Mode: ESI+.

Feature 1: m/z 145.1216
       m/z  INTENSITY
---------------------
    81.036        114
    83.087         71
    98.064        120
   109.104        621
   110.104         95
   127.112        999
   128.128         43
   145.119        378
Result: C8H17O2+; most likely C8H16O2 as [M+H]+. No structure assigned. A better scan would help confirm this. RT = 121 s

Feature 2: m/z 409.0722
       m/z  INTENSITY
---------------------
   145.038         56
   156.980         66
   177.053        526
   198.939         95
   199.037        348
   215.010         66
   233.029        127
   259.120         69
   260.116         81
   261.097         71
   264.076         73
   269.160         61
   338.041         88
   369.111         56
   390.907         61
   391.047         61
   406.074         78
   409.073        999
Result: [M+Na]+ of C16H18O11, probably O-Feruloylgalactaric acid, COc1cc(C=CC(=O)OC(C(=O)O)C(O)C(O)C(O)C(=O)O)ccc1O. A better scan would help confirm this. RT = 99 s.
Possible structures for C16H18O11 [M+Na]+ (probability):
- O-Feruloylgalactaric acid, COc1cc(C=CC(=O)OC(C(=O)O)C(O)C(O)C(O)C(=O)O)ccc1O, p=0.80
- not listed, p=0.20

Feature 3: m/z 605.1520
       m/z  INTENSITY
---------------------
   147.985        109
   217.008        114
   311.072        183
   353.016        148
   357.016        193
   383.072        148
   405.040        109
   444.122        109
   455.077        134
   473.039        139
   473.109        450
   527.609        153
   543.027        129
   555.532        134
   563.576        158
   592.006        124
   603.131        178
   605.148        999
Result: Mass differences fit C5H8O4 to 473.109. Tentative composition C26H30NaO15+. A better scan would help confirm this. RT = 106 s

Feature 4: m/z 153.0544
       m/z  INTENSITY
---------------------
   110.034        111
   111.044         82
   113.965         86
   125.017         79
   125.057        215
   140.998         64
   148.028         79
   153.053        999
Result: Mass differences fit C2H2O to 111.044. C8H9O3+; most likely C8H8O3 as [M+H]+. No structure assigned. RT = 116 s

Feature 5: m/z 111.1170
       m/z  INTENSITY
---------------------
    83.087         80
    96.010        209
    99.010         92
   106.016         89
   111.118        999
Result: Tentative composition C8H15+. A better scan would help confirm this. RT = 109 s

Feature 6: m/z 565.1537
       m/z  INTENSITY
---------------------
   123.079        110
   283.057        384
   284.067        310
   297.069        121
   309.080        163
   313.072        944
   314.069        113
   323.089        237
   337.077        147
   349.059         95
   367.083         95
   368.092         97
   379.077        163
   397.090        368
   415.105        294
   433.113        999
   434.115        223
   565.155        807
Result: Mass differences fit C5H8O4 to 433.113. Assigned ions: 433.113 C21H21O10+, 313.072 C17H13O6+, 283.057 C16H11O5+. Tentatively O=c1cc(-c2ccc(O)cc2)oc2c(C3OC(CO)C(O)C(O)C3OC3OC(CO)C(O)C3O)c(O)cc(O)c12 or a related isomer (C26H28O14, [M+H]+). RT = 136 s.
Possible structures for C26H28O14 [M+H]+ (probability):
- Isovitexin 2''-O-arabinoside, O=c1cc(-c2ccc(O)cc2)oc2cc(O)c(C3OC(CO)C(O)C(O)C3OC3OCC(O)C(O)C3O)c(O)c12, p=0.10
- O=c1cc(-c2ccc(O)cc2)oc2c(C3OC(CO)C(O)C(O)C3OC3OCC(O)C(O)C3O)c(O)cc(O)c12, p=0.06
- O=c1cc(-c2ccc(O)cc2)oc2c(C3OC(CO)C(O)C(O)C3OC3OC(CO)C(O)C3O)c(O)cc(O)c12, p=0.04
- not listed, p=0.80

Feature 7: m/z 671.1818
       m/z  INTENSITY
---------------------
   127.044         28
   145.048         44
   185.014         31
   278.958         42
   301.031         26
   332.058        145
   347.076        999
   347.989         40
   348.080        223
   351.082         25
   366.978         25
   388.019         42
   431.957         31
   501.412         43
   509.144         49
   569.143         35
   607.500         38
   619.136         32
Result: Mass differences fit C12H20O10 to 347.076. Assigned ions: 347.076 C17H15O8+, 145.048 C6H9O4+. C29H35O18+; most likely C29H34O18 as [M+H]+. No structure assigned. RT = 135 s.
Possible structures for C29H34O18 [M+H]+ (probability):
- COc1cc(-c2oc3cc(O)c(OC)c(O)c3c(=O)c2OC2OC(COC3OC(CO)C(O)C(O)C3O)C(O)C(O)C2O)ccc1O, p=0.08
- Limocitrin 3-O-sophoroside, COc1cc(-c2oc3c(OC)c(O)cc(O)c3c(=O)c2OC2OC(CO)C(O)C(O)C2OC2OC(CO)C(O)C(O)C2O)ccc1O, p=0.03
- COc1cc(-c2oc3c(OC)c(O)cc(O)c3c(=O)c2OC2OC(COC3OC(CO)C(O)C(O)C3O)C(O)C(O)C2O)ccc1O (in silico), p=0.03
- not listed, p=0.86

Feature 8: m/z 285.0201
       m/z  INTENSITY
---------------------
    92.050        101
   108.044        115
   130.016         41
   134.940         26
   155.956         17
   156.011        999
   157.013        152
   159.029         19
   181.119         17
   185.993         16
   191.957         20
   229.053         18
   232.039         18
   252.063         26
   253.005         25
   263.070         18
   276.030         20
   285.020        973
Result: Main product ions: 156.011 C6H6NO2S+, 108.044 C6H6NO+, 92.050 C6H6N+. [M+H]+ of C10H9ClN4O2S, probably Sulfachloropyridazine, Nc1ccc(S(=O)(=O)Nc2ccc(Cl)nn2)cc1. RT = 135 s.
Possible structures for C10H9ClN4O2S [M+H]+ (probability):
- Sulfachloropyridazine, Nc1ccc(S(=O)(=O)Nc2ccc(Cl)nn2)cc1, p=0.88
- Sulfaclozine, Nc1ccc(S(=O)(=O)Nc2cncc(Cl)n2)cc1, p=0.04
- not listed, p=0.08

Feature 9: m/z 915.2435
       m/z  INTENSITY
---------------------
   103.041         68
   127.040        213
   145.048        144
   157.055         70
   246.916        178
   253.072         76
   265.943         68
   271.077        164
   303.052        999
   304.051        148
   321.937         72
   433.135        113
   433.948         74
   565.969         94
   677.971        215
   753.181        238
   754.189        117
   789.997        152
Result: Peaks explained: 753.181 C33H37O20+, 303.052 C8H15O12+, 271.077 C19H11O2+, 145.048 C6H9O4+. Tentative composition C39H47O25+. RT = 156 s

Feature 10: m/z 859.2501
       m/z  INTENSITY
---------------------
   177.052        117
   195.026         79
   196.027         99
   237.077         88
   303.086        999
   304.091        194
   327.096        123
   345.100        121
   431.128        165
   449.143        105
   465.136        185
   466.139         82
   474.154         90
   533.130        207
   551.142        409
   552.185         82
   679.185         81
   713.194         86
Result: Fragments: 345.100 C11H21O12+, 303.086 C16H15O6+. C37H47O23+; most likely C37H46O23 as [M+H]+. No structure assigned. RT = 147 s

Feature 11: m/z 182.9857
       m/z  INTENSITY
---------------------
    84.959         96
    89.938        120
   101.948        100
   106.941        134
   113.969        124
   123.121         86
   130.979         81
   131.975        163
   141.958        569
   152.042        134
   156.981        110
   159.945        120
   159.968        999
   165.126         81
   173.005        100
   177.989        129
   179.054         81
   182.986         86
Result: Reads as inorganic or metal-containing ion. A better scan would help confirm this. RT = 119 s

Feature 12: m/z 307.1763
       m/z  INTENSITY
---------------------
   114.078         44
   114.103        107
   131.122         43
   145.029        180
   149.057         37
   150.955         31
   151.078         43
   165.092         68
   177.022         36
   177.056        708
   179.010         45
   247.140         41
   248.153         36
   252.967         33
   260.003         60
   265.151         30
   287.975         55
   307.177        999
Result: Tentatively Feruloyl agmatine, COc1cc(C=CC(=O)NCCCCNC(=N)N)ccc1O or a related isomer (C15H22N4O3, [M+H]+). A better scan would help confirm this. RT = 104 s.
Possible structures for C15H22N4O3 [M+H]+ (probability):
- Feruloyl agmatine, COc1cc(C=CC(=O)NCCCCNC(=N)N)ccc1O, p=0.37
- not listed, p=0.63

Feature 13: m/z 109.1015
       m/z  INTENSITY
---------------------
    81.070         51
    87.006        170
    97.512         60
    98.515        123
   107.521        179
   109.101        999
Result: Mass differences fit C2H4 to 81.070. Tentative composition C8H13+. A better scan would help confirm this. RT = 136 s

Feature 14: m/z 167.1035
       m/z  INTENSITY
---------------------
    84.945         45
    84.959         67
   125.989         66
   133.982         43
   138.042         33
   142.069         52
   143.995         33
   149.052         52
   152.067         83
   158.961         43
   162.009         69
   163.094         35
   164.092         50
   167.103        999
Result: Tentative composition C8H16NaO2+. Another ion of the same compound would help confirm this. RT = 134 s

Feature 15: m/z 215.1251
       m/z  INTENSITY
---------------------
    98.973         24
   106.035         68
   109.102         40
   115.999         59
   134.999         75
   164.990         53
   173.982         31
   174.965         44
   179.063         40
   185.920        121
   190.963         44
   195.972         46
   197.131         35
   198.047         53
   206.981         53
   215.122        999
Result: Composition C9H20NaO4+; not identified further. Another ion of the same compound would help confirm this. RT = 101 s

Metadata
Organism: Citrus sinensis
MS platform: maXis 4G
Material: leaf
Extract: ethanol (100%)
Dataset: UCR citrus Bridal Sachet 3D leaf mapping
Keywords: citrus, orange, HLB, greening, leaf
Repository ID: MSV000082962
